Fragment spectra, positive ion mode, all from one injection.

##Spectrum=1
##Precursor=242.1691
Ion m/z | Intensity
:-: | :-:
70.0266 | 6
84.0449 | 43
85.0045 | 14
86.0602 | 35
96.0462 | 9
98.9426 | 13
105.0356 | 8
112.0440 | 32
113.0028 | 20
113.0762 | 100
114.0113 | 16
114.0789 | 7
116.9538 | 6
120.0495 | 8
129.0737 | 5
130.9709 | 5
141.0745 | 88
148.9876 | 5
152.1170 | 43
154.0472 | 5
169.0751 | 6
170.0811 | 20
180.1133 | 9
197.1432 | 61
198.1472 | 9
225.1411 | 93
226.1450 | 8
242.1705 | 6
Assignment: Precursor loses NH3 to 225.1411. RT 0.7 min.

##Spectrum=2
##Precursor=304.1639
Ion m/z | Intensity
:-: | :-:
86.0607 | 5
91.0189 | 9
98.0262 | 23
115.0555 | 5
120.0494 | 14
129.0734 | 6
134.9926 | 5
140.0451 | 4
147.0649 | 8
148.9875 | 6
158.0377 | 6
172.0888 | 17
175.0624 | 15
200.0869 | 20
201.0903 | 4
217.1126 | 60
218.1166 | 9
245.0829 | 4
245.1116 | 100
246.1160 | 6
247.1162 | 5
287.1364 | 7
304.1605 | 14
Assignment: Likely magnesium adduct ion: MgC14H29O3Cl+. RT 1.1 min.

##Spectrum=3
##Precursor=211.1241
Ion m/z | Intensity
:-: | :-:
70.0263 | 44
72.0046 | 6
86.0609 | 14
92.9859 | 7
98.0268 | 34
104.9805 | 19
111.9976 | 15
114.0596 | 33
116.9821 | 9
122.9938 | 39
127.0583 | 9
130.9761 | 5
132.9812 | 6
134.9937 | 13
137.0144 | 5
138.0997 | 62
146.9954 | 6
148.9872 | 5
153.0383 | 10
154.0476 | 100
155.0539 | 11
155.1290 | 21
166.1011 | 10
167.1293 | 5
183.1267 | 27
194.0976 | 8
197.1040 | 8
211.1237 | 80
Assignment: Precursor loses CH3NO to 166.1011. RT 0.1 min.

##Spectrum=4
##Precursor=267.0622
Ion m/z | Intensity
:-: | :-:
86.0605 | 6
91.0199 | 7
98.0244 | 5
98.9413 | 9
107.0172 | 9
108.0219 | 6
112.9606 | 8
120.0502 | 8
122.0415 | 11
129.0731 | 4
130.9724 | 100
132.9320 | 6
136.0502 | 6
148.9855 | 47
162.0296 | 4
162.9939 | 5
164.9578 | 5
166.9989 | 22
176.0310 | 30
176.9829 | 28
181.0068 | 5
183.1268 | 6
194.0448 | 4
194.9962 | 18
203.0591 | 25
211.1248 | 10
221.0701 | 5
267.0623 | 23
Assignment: Small ions: 136.0502 C6H6N3O+, 86.0605 C4H8NO+. RT 0.5 min.

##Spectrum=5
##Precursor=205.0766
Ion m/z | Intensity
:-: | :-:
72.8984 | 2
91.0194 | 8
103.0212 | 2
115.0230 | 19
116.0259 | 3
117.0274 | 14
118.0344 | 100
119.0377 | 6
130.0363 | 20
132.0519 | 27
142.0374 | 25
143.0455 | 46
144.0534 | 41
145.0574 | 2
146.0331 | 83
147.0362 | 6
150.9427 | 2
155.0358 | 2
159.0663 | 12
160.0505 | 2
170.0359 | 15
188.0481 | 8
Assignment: No annotation. RT 0.9 min.

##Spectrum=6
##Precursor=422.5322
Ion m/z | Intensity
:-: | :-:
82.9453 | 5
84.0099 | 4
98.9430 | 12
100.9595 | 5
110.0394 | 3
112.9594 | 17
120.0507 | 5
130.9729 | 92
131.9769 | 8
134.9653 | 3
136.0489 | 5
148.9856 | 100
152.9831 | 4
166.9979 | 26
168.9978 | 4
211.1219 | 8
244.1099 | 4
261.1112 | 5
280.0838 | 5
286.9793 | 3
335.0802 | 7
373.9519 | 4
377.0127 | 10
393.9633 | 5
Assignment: Reads as inorganic or metal-containing ion. RT 1.4 min.

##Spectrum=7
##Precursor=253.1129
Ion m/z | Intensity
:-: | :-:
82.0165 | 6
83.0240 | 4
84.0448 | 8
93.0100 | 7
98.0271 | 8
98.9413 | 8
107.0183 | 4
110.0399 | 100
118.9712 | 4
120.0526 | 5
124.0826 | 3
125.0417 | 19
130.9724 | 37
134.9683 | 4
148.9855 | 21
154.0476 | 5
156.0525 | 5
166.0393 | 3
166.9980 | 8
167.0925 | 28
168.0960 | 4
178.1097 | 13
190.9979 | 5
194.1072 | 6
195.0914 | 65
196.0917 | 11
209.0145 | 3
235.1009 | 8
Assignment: Small ions: 167.0925 C7H11N4O+, 84.0448 C4H6NO+. RT 0.6 min.

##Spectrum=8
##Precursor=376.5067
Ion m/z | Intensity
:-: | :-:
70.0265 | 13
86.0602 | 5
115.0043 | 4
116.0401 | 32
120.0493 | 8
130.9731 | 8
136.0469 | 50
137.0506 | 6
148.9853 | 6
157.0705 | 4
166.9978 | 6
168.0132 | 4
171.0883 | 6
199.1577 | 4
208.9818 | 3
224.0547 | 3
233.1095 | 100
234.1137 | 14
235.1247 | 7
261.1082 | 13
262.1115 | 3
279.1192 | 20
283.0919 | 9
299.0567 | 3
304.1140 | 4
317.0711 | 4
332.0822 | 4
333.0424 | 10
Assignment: Reads as inorganic or metal-containing ion. A better scan would help confirm this. RT 1.4 min.

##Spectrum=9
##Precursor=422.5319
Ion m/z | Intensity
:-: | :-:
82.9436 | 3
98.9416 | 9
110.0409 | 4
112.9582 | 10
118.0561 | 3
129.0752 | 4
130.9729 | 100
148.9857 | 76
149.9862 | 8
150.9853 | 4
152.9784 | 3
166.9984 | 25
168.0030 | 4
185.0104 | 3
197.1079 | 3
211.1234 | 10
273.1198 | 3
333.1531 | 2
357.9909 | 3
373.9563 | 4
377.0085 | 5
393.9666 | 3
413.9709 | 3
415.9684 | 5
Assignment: Reads as inorganic or metal-containing ion. RT 0.7 min.

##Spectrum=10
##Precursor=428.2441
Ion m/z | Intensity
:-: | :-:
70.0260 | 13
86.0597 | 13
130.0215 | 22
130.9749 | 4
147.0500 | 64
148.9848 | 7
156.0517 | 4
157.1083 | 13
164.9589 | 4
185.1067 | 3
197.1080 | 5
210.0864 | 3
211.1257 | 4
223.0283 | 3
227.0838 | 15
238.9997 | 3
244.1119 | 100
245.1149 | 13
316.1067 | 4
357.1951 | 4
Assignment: Small ions: 157.1083 C6H13N4O+, 86.0597 C4H8NO+. RT 1.2 min.

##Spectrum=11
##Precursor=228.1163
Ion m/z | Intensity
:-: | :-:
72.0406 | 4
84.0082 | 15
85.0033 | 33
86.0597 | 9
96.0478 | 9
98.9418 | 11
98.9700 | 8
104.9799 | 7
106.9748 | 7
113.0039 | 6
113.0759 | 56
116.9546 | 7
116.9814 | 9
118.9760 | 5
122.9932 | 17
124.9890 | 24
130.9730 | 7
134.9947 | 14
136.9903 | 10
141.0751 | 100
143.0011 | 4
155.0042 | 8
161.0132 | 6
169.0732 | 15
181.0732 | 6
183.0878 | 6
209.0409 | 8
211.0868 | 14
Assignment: Small ions: 86.0597 C4H8NO+. RT 0.9 min.

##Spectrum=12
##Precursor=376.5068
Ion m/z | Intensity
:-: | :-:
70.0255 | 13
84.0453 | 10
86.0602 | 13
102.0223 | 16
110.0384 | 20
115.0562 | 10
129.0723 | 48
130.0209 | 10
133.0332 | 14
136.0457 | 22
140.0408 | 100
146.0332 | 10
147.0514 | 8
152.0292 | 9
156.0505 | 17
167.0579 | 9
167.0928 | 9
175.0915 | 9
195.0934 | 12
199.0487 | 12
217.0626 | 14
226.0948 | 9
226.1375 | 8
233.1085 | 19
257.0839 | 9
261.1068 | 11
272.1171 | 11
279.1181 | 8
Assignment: Reads as inorganic or metal-containing ion. A better scan would help confirm this. RT 0.2 min.

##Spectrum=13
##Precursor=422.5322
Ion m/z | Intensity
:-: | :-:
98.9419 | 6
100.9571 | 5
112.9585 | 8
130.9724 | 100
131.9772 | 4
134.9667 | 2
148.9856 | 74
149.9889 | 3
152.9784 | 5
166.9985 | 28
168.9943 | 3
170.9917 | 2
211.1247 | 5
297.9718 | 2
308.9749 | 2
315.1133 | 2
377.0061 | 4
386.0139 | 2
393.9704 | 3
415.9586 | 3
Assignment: Reads as inorganic or metal-containing ion. RT 0.1 min.

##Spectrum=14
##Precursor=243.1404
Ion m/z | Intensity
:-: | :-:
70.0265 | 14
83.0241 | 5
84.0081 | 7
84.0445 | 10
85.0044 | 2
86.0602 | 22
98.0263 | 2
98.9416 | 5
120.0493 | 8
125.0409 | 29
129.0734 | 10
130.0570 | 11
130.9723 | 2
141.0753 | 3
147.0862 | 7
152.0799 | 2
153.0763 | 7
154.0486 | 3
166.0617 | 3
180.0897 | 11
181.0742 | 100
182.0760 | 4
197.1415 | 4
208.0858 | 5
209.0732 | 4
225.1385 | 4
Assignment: Not annotated. RT 0.4 min.

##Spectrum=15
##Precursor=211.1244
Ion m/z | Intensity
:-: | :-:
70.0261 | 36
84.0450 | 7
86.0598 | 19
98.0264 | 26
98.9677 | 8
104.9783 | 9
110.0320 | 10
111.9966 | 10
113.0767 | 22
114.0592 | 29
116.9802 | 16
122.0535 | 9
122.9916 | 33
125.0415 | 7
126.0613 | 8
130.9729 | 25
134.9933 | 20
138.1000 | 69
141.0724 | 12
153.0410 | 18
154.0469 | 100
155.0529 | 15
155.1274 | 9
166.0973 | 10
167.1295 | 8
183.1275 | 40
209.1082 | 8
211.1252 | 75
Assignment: Not annotated. RT 0.6 min.

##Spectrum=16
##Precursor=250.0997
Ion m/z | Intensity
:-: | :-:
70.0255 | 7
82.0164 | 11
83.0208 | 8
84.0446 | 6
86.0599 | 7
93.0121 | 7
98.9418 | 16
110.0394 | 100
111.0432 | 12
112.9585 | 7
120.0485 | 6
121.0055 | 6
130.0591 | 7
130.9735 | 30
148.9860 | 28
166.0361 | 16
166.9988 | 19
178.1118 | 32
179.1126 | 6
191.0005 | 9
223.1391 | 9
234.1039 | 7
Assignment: Small ions: 86.0599 C4H8NO+, 84.0446 C4H6NO+. RT 0.8 min.

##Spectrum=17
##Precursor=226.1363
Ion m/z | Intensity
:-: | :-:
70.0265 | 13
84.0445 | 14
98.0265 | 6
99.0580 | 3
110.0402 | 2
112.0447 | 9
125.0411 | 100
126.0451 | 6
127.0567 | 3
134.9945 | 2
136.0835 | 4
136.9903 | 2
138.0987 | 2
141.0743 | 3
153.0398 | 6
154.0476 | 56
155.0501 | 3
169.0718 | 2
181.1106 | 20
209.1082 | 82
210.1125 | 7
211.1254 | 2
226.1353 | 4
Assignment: C14H16N3+; most likely C14H15N3 as [M+H]+. No structure assigned. Much of the strong signal is not assigned to this ion. RT 0.3 min.

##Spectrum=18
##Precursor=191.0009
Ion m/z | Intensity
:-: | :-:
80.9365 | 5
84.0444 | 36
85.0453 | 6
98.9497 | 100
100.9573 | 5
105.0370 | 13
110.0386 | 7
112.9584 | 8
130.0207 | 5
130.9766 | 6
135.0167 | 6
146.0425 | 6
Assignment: Reads as inorganic or metal-containing ion. A better scan would help confirm this. RT 0.2 min.

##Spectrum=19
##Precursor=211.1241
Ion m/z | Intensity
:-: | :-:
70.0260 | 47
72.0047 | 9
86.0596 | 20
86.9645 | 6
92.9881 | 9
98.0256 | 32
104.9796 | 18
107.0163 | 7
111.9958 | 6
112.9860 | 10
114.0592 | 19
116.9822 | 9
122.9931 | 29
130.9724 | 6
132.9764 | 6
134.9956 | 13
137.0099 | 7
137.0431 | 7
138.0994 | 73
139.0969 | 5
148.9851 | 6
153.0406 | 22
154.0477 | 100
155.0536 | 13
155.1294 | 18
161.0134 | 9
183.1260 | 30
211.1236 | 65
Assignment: Not annotated. RT 1.3 min.

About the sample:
Species: Staphylococcus sp.
Mass spectrometer: impact HD
Study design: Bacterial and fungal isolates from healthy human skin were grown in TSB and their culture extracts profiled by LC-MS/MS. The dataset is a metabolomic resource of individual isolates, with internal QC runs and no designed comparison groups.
This injection: extract: SPE HLB, 100% MeOH elution; setting: human skin isolate; material: culture extract of skin isolate; medium: TSB
Study: Human Skin Microbiome Isolates
Repository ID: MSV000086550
